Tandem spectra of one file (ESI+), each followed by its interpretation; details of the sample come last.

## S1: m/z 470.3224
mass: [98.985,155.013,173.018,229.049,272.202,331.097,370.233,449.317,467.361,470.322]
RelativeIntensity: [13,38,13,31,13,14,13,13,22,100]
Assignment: No annotation. Retention time: 5.7 min.

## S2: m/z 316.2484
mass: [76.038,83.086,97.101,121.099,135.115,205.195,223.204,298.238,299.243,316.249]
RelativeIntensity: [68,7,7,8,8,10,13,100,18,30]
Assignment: The ion is C17H34NO4+. A better scan would help confirm this. Confidence 0.98. Retention time: 5.7 min.
Assigned peaks: 76.038 C2H6NO2+; 83.086 C6H11+; 97.101 C7H13+; 205.195 C15H25+; 223.204 C15H27O+ loss of C2H7NO3; 298.238 C17H32NO3+ loss of H2O; 316.249 C17H34NO4+ precursor

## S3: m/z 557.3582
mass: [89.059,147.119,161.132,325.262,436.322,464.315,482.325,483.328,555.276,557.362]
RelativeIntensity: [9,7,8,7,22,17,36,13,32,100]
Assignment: Losses from the precursor: C2H5NO2 to 482.325. By mass alone: 161.132 C12H17+. Retention time: 5.8 min.

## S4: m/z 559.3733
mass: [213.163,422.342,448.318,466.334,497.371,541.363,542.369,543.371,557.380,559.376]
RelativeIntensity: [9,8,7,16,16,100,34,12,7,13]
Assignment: Best ion formula, uncertain: C32H51N2O6+. A better scan would help confirm this. Confidence 0.70. Retention time: 6.0 min.
Assigned peaks: 213.163 C16H21+; 422.342 C29H44NO+; 541.363 C32H49N2O5+ loss of H2O; 559.376 C32H51N2O6+ precursor

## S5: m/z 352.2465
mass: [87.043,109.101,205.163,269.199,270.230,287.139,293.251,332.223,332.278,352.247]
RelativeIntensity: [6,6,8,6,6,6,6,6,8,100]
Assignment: The ion is C18H35NNaO4+. Another ion of the same compound would help confirm this. Retention time: 6.1 min.

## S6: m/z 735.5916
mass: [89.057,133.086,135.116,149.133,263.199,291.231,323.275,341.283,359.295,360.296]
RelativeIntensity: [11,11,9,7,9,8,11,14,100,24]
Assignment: Best ion formula, uncertain: C48H79O5+. Retention time: 6.3 min.

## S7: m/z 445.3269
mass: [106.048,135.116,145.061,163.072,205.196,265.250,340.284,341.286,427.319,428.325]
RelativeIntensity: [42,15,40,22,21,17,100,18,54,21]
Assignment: By mass alone: 145.061 C5H9N2O3+, 135.116 C10H15+. Retention time: 6.3 min.

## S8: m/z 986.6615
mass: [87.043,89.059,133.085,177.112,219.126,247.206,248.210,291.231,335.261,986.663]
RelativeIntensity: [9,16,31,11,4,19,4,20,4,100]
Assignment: Unassigned. Retention time: 6.3 min.

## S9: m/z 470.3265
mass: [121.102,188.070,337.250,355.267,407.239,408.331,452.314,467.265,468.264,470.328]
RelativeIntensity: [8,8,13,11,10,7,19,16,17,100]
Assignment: Best ion formula, uncertain: C29H44NO4+. Retention time: 6.4 min.

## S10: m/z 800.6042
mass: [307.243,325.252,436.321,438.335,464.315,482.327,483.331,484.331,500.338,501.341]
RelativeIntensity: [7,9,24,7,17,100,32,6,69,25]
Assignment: Ion C48H82NO8+, likely [M+H]+ of C48H81NO8; structure open. Confidence 0.71. Retention time: 6.4 min.
Possible structures (probability): CCCCCCCCC=CCCCCCCCC(=O)OC1CCC2(C)C(C1)CC(O)C1C2CCC2(C)C(C(C)CCC(=O)NC(CCCC(=O)O)C(=O)O)CCC12 as [M+H]+ (in silico) (0.08); CC(CCC(=O)OC1CCC2(C)C(C1)CC(O)C1C2CC(O)C2(C)C(C(C)CCC(=O)O)CCC12)C1CCC2C3CCC4CC(O)CCC4(C)C3CC(O)C12C as [M+NH4]+ (0.03); not listed (0.89)
Assigned peaks: 325.252 C23H33O+; 436.321 C29H42NO2+; 438.335 C29H44NO2+; 482.327 C30H44NO4+

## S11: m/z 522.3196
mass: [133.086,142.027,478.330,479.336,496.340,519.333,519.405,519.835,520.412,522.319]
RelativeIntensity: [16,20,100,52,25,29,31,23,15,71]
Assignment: Best ion formula, uncertain: C30H45NNaO5+. Another ion of the same compound would help confirm this. Retention time: 6.7 min.

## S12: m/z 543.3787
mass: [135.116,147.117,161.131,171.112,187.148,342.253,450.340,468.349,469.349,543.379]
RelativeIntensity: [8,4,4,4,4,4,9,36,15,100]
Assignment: By mass alone: 171.112 C8H15N2O2+, 147.117 C11H15+. Retention time: 6.8 min.

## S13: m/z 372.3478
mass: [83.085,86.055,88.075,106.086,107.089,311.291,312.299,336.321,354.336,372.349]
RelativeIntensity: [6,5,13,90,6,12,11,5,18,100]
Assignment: Losses from the precursor: H2O to 354.336. Candidate ion formulas, none certain: C22H46NO3+ (score 0.91, explains 33%). The first would be C22H45NO3 as [M+H]+. If C22H46NO3+: fragments: 354.336 C22H44NO2+, 106.086 C4H12NO2+, 88.075 C4H10NO+, 83.085 C6H11+. Retention time: 7.3 min.

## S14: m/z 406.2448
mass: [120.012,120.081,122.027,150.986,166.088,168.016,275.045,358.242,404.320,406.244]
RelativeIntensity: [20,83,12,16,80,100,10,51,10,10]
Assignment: Losses from the precursor: CH4S to 358.242. By mass alone: 120.081 C8H10N+. Retention time: 7.4 min.

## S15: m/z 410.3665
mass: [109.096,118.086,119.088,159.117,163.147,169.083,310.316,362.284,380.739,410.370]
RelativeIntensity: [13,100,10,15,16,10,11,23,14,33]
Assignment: By mass alone: 118.086 C5H12NO2+. Retention time: 8.0 min.

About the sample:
Organism or sample type: Homo sapiens
MS platform: maXis
Study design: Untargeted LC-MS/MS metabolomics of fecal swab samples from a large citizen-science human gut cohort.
Material: feces
Clinical group: healthy
Extract: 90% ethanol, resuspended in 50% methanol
Project: AmericanGut3K dataset
